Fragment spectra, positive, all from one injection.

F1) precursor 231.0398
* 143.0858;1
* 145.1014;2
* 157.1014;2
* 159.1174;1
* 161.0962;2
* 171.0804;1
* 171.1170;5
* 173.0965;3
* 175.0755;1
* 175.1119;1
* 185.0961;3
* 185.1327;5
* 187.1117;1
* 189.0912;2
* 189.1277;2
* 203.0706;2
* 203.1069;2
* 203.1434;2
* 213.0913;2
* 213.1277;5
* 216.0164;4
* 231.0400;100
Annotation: No annotation. RT 819 s.

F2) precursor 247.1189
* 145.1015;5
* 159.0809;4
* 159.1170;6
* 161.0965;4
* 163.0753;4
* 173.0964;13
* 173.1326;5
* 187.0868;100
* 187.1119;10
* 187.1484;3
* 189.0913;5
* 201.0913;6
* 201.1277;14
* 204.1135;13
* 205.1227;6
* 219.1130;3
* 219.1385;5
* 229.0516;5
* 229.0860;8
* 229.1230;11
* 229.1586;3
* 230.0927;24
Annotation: C12H15N4O2+; most likely C12H14N4O2 as [M+H]+. No structure assigned. RT 832 s.
Peak assignments: 187.0868 = C11H11N2O+ (loss of CH4N2O); 204.1135 = C11H14N3O+ (loss of HNCO); 230.0927 = C12H12N3O2+ (loss of NH3)

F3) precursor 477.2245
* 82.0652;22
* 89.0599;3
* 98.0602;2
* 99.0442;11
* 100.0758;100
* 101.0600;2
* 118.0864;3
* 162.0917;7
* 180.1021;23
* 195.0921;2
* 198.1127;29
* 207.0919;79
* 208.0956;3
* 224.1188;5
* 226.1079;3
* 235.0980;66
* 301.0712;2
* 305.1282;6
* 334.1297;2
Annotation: C25H29N6O4+; most likely C25H28N6O4 as [M+H]+. No structure assigned. RT 856 s.
Peak assignments: 82.0652 = C5H8N+; 99.0442 = C5H7O2+; 100.0758 = C5H10NO+; 162.0917 = C10H12NO+; 180.1021 = C10H14NO2+; 198.1127 = C10H16NO3+; 207.0919 = C14H11N2+; 224.1188 = C14H14N3+; 235.0980 = C14H11N4+; 305.1282 = C19H17N2O2+

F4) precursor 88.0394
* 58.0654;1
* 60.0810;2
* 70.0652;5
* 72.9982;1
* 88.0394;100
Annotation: Best ion formula, uncertain: C3H6NO2+. RT 860 s.

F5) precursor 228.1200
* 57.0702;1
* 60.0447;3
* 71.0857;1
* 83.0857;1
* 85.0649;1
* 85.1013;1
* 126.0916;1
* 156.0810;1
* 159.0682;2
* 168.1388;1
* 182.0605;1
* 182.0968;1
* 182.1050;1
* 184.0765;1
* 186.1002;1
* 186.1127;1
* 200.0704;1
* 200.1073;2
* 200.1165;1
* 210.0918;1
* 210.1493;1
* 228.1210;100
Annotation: Fragments with one fitting formula: 85.1013 C6H13+, 85.0649 C5H9O+, 83.0857 C6H11+, 71.0857 C5H11+, 60.0447 C2H6NO+, 57.0702 C4H9+. RT 861 s.

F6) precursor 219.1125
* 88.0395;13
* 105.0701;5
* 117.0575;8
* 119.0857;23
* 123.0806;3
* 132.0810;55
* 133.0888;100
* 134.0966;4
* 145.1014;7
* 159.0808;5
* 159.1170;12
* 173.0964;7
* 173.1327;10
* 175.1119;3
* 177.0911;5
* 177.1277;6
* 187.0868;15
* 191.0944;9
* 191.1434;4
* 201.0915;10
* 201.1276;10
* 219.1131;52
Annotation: C12H15N2O2+; most likely C12H14N2O2 as [M+H]+. No structure assigned. RT 872 s.
Peak assignments: 88.0395 = C3H6NO2+; 105.0701 = C8H9+; 119.0857 = C9H11+; 132.0810 = C9H10N+ (loss of C3H5NO2); 145.1014 = C11H13+ (loss of CH2N2O2); 159.0808 = C11H11O+ (loss of CH4N2O); 177.0911 = C11H13O2+ (loss of CH2N2); 187.0868 = C11H11N2O+ (loss of CH4O); 219.1131 = precursor

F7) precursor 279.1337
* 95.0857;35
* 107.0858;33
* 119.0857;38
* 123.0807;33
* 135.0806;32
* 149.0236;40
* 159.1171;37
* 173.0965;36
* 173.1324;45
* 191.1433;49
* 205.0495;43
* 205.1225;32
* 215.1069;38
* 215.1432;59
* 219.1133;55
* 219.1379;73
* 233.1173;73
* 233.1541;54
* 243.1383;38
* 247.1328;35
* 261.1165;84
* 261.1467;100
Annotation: Best ion formula, uncertain: C14H19N2O4+. The call may need more than this one scan. RT 872 s.
Peak assignments: 95.0857 = C7H11+; 107.0858 = C8H11+; 119.0857 = C9H11+; 123.0807 = C8H11O+; 135.0806 = C9H11O+; 149.0236 = C8H5O3+; 159.1171 = C12H15+; 173.0965 = C12H13O+; 173.1324 = C13H17+; 191.1433 = C13H19O+ (loss of CN2O3); 205.0495 = C11H9O4+ (loss of C3H10N2); 205.1225 = C13H17O2+ (loss of CH2N2O2); 219.1133 = C12H15N2O2+ (loss of C2H4O2)

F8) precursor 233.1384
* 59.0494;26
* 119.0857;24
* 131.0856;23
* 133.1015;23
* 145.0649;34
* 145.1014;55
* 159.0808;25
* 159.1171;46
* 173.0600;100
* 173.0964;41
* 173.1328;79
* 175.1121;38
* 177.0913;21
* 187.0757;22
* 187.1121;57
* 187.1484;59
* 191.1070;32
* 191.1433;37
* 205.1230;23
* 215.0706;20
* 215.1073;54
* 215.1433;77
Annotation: Fragments with one fitting formula: 59.0494 C3H7O+. RT 894 s.

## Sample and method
Mass spectrometer: Q Exactive HF
Preparation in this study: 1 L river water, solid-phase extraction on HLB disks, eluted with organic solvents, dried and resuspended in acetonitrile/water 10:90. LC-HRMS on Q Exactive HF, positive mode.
Setting: river, Luxembourg monitoring
Extract: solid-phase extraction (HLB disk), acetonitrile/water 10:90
Method: LC-HRMS Q Exactive HF, positive mode
Material: river surface water
Project: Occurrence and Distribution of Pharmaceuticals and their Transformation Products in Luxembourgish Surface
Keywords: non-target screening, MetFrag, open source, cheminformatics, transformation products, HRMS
